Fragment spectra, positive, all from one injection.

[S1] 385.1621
(55.0549,1) "C4H7+"
(67.0549,1) "C5H7+"
(100.1124,1)
(102.0643,1)
(105.0701,1) "C8H9+"
(109.1003,1) "C8H13+"
(137.0599,2) "C8H9O2+"
(161.0588,1)
(167.0697,1) "C9H11O3+"
(175.0753,2) "C11H11O2+"
(204.0760,3) "C10H13NaO3+•"
(279.1010,1) "C18H15O3+"
(304.1590,1)
(353.1031,2)
(371.3578,1)
(374.7170,1)
(385.1624,100) "C20H26NaO6+ (precursor)"
Which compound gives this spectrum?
Tentative composition C20H26NaO6+. Estimated probability 0.81. Collision energy 27.5.

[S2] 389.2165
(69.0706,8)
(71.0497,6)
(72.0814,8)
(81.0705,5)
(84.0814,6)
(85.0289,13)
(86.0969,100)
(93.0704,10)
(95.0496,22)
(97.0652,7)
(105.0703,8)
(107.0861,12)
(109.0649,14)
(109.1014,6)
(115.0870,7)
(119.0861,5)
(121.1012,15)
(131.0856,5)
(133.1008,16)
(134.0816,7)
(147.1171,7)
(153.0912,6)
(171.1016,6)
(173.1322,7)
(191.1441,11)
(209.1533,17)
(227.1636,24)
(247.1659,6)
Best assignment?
Mass differences fit C6H10O5 to 227.1636, C6H12O6 to 209.1533. Fragments with one fitting formula: 173.1322 C13H17+, 147.1171 C11H15+, 134.0816 C5H12NO3+, 133.1008 C10H13+, 131.0856 C10H11+, 121.1012 C9H13+, 119.0861 C9H11+, 115.0870 C5H11N2O+, 109.1014 C8H13+, 109.0649 C7H9O+, 107.0861 C8H11+, 105.0703 C8H9+, 97.0652 C6H9O+, 95.0496 C6H7O+, 93.0704 C7H9+, 86.0969 C5H12N+, 85.0289 C4H5O2+, 84.0814 C5H10N+, 81.0705 C6H9+, 72.0814 C4H10N+, 71.0497 C4H7O+, 69.0706 C5H9+. Possible markers: 86.0969 (leucine or isoleucine immonium). Collision energy 27.5.

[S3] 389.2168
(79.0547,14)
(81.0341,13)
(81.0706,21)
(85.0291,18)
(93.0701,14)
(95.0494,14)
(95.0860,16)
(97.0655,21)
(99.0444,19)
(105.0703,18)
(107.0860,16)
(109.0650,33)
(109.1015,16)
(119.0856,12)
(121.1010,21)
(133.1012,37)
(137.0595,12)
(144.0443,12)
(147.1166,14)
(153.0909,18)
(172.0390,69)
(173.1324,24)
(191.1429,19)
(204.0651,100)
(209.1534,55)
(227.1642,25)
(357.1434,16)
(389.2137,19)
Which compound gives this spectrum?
Mass differences fit C6H10O5 to 227.1642, C6H12O6 to 209.1534. Fragments with one fitting formula: 173.1324 C13H17+, 147.1166 C11H15+, 133.1012 C10H13+, 121.1010 C9H13+, 119.0856 C9H11+, 109.1015 C8H13+, 109.0650 C7H9O+, 107.0860 C8H11+, 105.0703 C8H9+, 99.0444 C5H7O2+, 97.0655 C6H9O+, 95.0860 C7H11+, 95.0494 C6H7O+, 93.0701 C7H9+, 85.0291 C4H5O2+, 81.0706 C6H9+, 81.0341 C5H5O+, 79.0547 C6H7+. Collision energy 27.5.

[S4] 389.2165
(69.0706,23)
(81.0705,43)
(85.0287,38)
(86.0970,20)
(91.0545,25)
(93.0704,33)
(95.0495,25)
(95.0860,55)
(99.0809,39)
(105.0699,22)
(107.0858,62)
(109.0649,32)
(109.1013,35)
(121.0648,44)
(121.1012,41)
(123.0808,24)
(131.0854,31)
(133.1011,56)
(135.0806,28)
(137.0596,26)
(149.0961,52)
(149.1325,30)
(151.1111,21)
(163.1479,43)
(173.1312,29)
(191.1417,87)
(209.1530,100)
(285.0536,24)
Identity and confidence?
Mass differences fit C6H12O6 to 209.1530. Fragments with one fitting formula: 163.1479 C12H19+, 149.1325 C11H17+, 135.0806 C9H11O+, 133.1011 C10H13+, 131.0854 C10H11+, 123.0808 C8H11O+, 121.1012 C9H13+, 121.0648 C8H9O+, 109.1013 C8H13+, 109.0649 C7H9O+, 107.0858 C8H11+, 105.0699 C8H9+, 99.0809 C6H11O+, 95.0860 C7H11+, 95.0495 C6H7O+, 93.0704 C7H9+, 91.0545 C7H7+, 86.0970 C5H12N+, 85.0287 C4H5O2+, 81.0705 C6H9+, 69.0706 C5H9+. Possible markers: 91.0545 (benzyl or tropylium), 86.0970 (leucine or isoleucine immonium). Collision energy 27.5.

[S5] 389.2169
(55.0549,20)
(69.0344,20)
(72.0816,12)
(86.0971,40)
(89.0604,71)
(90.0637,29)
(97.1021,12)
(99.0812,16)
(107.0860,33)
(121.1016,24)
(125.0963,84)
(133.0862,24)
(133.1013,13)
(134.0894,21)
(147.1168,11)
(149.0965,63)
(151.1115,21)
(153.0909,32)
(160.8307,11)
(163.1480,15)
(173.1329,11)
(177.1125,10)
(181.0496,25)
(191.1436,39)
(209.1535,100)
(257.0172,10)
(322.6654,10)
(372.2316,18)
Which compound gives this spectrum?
Mass differences fit C6H12O6 to 209.1535. Fragments with one fitting formula: 173.1329 C13H17+, 163.1480 C12H19+, 149.0965 C10H13O+, 147.1168 C11H15+, 133.1013 C10H13+, 133.0862 C6H13O3+, 125.0963 C8H13O+, 121.1016 C9H13+, 107.0860 C8H11+, 99.0812 C6H11O+, 97.1021 C7H13+, 89.0604 C4H9O2+, 86.0971 C5H12N+, 55.0549 C4H7+. Possible markers: 133.0862 (polyethylene glycol unit), 89.0604 (polyethylene glycol unit), 86.0971 (leucine or isoleucine immonium). Collision energy 27.5.

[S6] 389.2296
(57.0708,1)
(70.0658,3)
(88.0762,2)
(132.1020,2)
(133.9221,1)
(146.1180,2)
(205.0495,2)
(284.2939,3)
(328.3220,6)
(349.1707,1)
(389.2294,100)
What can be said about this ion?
Fragments with one fitting formula: 146.1180 C7H16NO2+, 132.1020 C6H14NO2+, 88.0762 C4H10NO+, 70.0658 C4H8N+. Possible markers: 70.0658 (proline immonium). Collision energy 27.5.

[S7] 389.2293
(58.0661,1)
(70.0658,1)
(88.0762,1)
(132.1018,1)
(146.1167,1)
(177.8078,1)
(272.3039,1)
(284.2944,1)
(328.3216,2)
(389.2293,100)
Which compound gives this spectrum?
Fragments with one fitting formula: 88.0762 C4H10NO+, 70.0658 C4H8N+. Possible markers: 70.0658 (proline immonium). Collision energy 27.5.

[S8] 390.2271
(56.9656,5)
(95.0860,4) "C7H11+"
(109.1012,13) "C8H13+"
(121.0649,6) "C8H9O+"
(162.0309,7)
(163.0391,5) "C9H7O3+"
(190.0258,18) "C10H6O4+•"
(205.0494,100) "C11H9O4+"
(206.0529,5)
(219.0645,14) "C12H11O4+"
(223.0606,6) "C11H11O5+"
(237.0393,5)
(252.0324,4)
(267.0907,5)
(293.0695,5)
(311.0801,6)
(327.1584,24) "C20H23O4+"
(349.1312,5)
(367.1422,30)
(375.1131,6)
(385.1526,9)
Annotation?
Tentative composition C22H32NO5+. Estimated probability 0.85. Collision energy 27.5.

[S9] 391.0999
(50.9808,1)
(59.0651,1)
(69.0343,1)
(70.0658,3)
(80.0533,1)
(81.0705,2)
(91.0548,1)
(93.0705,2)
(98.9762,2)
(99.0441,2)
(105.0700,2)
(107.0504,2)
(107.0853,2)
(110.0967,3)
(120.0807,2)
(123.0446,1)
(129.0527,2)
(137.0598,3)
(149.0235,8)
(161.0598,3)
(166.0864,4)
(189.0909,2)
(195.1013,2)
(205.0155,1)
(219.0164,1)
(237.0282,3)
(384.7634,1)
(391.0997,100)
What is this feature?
Fragments with one fitting formula: 123.0446 C7H7O2+, 120.0807 C8H10N+, 110.0967 C7H12N+, 107.0853 C8H11+, 105.0700 C8H9+, 99.0441 C5H7O2+, 93.0705 C7H9+, 91.0548 C7H7+, 81.0705 C6H9+, 70.0658 C4H8N+, 69.0343 C4H5O+. Possible markers: 120.0807 (phenylalanine immonium), 91.0548 (benzyl or tropylium), 70.0658 (proline immonium). Collision energy 27.5.

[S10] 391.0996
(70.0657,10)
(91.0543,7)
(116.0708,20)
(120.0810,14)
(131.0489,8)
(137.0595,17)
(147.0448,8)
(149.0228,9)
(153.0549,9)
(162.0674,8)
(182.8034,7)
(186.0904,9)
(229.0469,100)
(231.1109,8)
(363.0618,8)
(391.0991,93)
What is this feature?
Mass differences fit C6H10O5 to 229.0469. Fragments with one fitting formula: 153.0549 C8H9O3+, 120.0810 C8H10N+, 116.0708 C5H10NO2+, 91.0543 C7H7+, 70.0657 C4H8N+. Collision energy 27.5.

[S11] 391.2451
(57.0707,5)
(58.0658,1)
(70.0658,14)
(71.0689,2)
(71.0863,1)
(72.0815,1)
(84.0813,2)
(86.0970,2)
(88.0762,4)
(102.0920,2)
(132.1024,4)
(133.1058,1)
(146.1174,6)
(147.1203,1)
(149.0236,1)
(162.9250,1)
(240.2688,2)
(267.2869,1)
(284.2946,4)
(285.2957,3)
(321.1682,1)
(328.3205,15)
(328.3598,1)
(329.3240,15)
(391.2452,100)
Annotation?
Fragments with one fitting formula: 132.1024 C6H14NO2+, 102.0920 C5H12NO+, 88.0762 C4H10NO+, 86.0970 C5H12N+, 84.0813 C5H10N+, 72.0815 C4H10N+, 71.0863 C5H11+, 70.0658 C4H8N+, 58.0658 C3H8N+, 57.0707 C4H9+. Possible markers: 86.0970 (leucine or isoleucine immonium), 70.0658 (proline immonium). Collision energy 27.5.

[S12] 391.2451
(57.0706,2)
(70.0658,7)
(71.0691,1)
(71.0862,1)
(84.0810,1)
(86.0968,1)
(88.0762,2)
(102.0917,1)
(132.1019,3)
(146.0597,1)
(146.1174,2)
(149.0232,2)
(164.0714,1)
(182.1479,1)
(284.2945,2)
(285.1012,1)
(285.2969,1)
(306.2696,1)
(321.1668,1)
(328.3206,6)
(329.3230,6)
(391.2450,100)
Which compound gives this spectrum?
Fragments with one fitting formula: 102.0917 C5H12NO+, 88.0762 C4H10NO+, 86.0968 C5H12N+, 84.0810 C5H10N+, 71.0862 C5H11+, 70.0658 C4H8N+, 57.0706 C4H9+. Possible markers: 70.0658 (proline immonium). Collision energy 27.5.

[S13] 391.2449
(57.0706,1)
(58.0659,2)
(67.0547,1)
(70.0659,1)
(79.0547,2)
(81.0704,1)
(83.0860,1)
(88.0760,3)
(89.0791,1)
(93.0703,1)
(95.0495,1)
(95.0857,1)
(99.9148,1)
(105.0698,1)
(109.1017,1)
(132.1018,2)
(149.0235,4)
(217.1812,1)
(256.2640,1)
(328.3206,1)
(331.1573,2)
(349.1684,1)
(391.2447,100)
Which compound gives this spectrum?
Fragments with one fitting formula: 109.1017 C8H13+, 105.0698 C8H9+, 95.0857 C7H11+, 95.0495 C6H7O+, 93.0703 C7H9+, 88.0760 C4H10NO+, 83.0860 C6H11+, 81.0704 C6H9+, 79.0547 C6H7+, 70.0659 C4H8N+, 67.0547 C5H7+, 58.0659 C3H8N+, 57.0706 C4H9+. Possible markers: 70.0659 (proline immonium). Collision energy 27.5.

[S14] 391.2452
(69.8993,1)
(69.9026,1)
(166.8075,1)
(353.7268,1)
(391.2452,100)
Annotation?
Tentative composition C21H36NaO5+. Collision energy 27.5.

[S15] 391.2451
(57.0708,1) "C4H9+"
(79.0551,1) "C6H7+"
(81.0704,1) "C6H9+"
(88.0762,1)
(109.1023,1) "C8H13+"
(137.0429,1)
(145.1010,1) "C11H13+"
(149.0231,2) "C8H5O3+"
(175.9844,1)
(266.0904,1)
(345.0333,1)
(391.2449,100) "C21H36NaO5+ (precursor)"
Annotation?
Tentative composition C21H36NaO5+. Estimated probability 0.75. Collision energy 27.5.

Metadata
Study organism: Clematis chinensis
Instrument: Q Exactive
Dataset: Reference metabolome of Clematis chinensis, several tissues, redundant spectra removed
